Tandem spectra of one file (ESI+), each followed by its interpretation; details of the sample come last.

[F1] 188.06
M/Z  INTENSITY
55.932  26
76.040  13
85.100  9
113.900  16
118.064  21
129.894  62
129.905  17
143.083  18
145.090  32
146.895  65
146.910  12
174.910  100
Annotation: Reads as inorganic or metal-containing ion. A better scan would help confirm this. Retention 503 s.

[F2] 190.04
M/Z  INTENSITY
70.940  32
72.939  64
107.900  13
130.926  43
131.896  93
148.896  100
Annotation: Reads as inorganic or metal-containing ion. Retention 503 s.

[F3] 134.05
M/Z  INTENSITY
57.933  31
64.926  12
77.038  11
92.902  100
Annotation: Reads as inorganic or metal-containing ion. A better scan would help confirm this. Retention 503 s.

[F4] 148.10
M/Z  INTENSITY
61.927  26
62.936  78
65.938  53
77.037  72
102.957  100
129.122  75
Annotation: Reads as inorganic or metal-containing ion. A better scan would help confirm this. Retention 503 s.

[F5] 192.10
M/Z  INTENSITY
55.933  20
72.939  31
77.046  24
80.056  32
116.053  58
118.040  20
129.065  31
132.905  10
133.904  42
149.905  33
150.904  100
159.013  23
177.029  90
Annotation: Reads as inorganic or metal-containing ion. A better scan would help confirm this. Retention 503 s.

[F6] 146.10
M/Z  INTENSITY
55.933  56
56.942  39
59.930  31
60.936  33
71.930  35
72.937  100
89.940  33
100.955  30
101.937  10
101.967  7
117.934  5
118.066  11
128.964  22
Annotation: Reads as inorganic or metal-containing ion. Retention 504 s.

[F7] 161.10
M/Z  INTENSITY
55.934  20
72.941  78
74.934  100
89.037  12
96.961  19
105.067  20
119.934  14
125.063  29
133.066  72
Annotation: Reads as inorganic or metal-containing ion. A better scan would help confirm this. The spectrum may be mixed. Retention 504 s.

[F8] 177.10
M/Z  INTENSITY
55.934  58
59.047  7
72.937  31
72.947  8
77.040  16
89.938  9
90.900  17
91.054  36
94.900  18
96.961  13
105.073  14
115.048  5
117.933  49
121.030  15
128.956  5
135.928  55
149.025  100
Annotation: Reads as inorganic or metal-containing ion. A better scan would help confirm this. Retention 504 s.

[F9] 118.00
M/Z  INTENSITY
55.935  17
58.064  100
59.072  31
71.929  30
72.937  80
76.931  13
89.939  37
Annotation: Reads as inorganic or metal-containing ion. Retention 504 s.

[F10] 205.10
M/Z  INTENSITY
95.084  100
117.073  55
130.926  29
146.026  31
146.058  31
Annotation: Reads as inorganic or metal-containing ion. A better scan would help confirm this. Retention 504 s.

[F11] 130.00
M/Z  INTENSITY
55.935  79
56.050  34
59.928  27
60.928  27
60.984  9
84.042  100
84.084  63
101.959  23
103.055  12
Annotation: Reads as inorganic or metal-containing ion. A better scan would help confirm this. Retention 504 s.

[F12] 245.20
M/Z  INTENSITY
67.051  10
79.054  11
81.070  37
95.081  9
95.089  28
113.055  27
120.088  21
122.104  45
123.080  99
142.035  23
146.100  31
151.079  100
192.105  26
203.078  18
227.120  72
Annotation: Reads as inorganic or metal-containing ion. A better scan would help confirm this. Retention 505 s.

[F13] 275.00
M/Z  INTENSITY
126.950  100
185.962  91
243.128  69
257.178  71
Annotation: Reads as inorganic or metal-containing ion. A better scan would help confirm this. Retention 505 s.

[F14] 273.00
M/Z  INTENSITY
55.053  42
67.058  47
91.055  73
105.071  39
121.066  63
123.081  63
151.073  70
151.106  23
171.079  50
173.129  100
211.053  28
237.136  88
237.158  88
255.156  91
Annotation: Reads as inorganic or metal-containing ion. A better scan would help confirm this. Retention 505 s.

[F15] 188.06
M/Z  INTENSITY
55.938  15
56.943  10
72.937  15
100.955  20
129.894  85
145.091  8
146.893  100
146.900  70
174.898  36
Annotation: Reads as inorganic or metal-containing ion. Retention 505 s.

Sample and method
Source: Mus musculus
Instrument: ABI Sciex 5600 TripleTOF
Run details: material: serum; treatment: none (chow diet); genotype: Ahr heterozygous (Ahr+/-); chromatography: Reversed phase; ACQUITY UPLC BEH C18 (100 x 2.1mm,1.7um)
Title: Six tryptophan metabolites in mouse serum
